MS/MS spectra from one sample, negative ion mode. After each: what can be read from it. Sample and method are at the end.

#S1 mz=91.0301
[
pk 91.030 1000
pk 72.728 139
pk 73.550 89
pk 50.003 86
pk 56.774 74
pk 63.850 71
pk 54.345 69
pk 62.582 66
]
Composition C5H3N2-; not identified further. Another ion of the same compound would help confirm this. The spectrum may be mixed. RT 3.8 min. Collision energy 37.

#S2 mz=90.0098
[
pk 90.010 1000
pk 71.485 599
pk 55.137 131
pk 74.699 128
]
Composition C4N3-; not identified further. Another ion of the same compound would help confirm this. RT 3.8 min. Collision energy 37.

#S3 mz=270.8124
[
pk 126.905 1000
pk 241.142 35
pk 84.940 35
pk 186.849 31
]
Reads as inorganic or metal-containing ion. Estimated probability 0.65. RT 3.8 min. Collision energy 37.

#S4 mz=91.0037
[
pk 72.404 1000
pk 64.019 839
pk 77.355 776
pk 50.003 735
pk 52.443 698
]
Best ion formula, uncertain: C2H3O4-. RT 3.9 min. Collision energy 37.

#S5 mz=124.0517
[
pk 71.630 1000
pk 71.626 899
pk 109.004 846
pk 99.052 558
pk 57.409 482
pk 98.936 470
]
Best ion formula, uncertain: C5H6N3O-. Much of the strong signal is not assigned to this ion. The spectrum may be mixed. RT 3.4 min. Collision energy 37.

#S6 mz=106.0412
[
pk 106.041 1000 C5H4N3- precursor
pk 65.015 201 C3HN2- loss of C2H3N
pk 79.030 60 C4H3N2- loss of HCN
pk 72.342 41
pk 84.552 24
pk 100.674 23
pk 65.399 23
]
C5H4N3-; most likely C5H5N3 as [M-H]-. No structure assigned. Estimated probability 0.99. RT 3.9 min. Collision energy 37.

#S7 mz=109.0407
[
pk 67.030 1000 C3H3N2- loss of C2H2O
pk 71.349 424
pk 109.040 348 C5H5N2O- precursor
pk 82.030 110 C4H4NO- loss of HCN
pk 90.536 87
pk 71.353 83
]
C5H5N2O-; most likely C5H6N2O as [M-H]-. No structure assigned. Estimated probability 0.98. RT 3.8 min. Collision energy 37.
Chance of each structure for C5H6N2O [M-H]-: N-[(Z)-2-cyanoethenyl]acetamide, CC(=O)NC=CC#N 31%; N-(1-cyanoethenyl)acetamide, C=C(C#N)NC(C)=O 12%; 1-Acetylimidazole, CC(=O)n1ccnc1 4%; other 53%

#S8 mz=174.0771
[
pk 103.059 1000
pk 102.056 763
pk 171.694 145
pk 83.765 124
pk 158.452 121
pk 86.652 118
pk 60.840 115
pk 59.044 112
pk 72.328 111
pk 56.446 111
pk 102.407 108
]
C7H12NO4-; most likely C7H13NO4 as [M-H]-. No structure assigned. Much of the strong signal is not assigned to this ion. RT 3.5 min. Collision energy 37.

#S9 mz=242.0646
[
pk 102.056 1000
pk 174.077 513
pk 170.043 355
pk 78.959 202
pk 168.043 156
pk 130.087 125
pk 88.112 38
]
No confident formula. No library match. RT 3.6 min. Collision energy 37.

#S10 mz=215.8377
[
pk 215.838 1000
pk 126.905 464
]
Reads as inorganic or metal-containing ion. Estimated probability 0.65. RT 3.6 min. Collision energy 37.

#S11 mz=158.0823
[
pk 72.045 1000 C3H6NO- loss of C4H6O2
pk 131.036 519
pk 158.082 400 C7H12NO3- precursor
pk 117.021 209
]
C7H12NO3-; most likely C7H13NO3 as [M-H]-. No structure assigned. Estimated probability 0.82. RT 3.8 min. Collision energy 37.

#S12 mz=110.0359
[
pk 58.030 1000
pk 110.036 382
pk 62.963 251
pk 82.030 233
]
C4H4N3O-; most likely C4H5N3O as [M-H]-. No structure assigned. RT 3.6 min. Collision energy 37.

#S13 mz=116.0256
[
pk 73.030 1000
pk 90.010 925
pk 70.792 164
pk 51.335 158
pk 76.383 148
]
Composition C6H2N3-; not identified further. A better scan would help confirm this. Much of the strong signal is not assigned to this ion. RT 3.5 min. Collision energy 37.

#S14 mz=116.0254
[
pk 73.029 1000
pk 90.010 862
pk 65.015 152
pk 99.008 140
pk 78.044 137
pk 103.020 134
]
Best ion formula, uncertain: C6H2N3-. Much of the strong signal is not assigned to this ion. RT 4.0 min. Collision energy 37.

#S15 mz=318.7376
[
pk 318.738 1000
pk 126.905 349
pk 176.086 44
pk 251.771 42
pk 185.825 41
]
Reads as inorganic or metal-containing ion. Estimated probability 0.65. RT 3.8 min. Collision energy 37.

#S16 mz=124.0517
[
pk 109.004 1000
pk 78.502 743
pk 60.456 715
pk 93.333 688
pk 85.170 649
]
Composition C5H6N3O-; not identified further. Another ion of the same compound would help confirm this. Much of the strong signal is not assigned to this ion. RT 3.9 min. Collision energy 37.

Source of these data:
Species: Mus musculus
MS platform: Thermo Q Exactive Plus Orbitrap
Treatment: 5 mM glutamine resupply after glutamine-free medium
Genotype: GLS2 knockout
Material: primary hepatocytes
Time: 60 min after glutamine
Run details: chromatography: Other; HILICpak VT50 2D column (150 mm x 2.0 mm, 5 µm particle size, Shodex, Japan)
Dataset: GLS2KO vs WT mouse hepatocytes
